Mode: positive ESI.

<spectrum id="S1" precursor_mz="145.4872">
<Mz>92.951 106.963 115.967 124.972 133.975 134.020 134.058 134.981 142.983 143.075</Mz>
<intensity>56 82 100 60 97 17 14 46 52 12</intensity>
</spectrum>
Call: Reads as inorganic or metal-containing ion. A better scan would help confirm this. Elutes at 4.6 min.

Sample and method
Organism or sample type: Homo sapiens
Acquired on: maXis
Sample metadata: method: C18 reverse phase, ESI positive, maXis; material: facial skin swab; clinical group: healthy; extract: ethanol-water 1:1
Data set: Shiseido skin samples
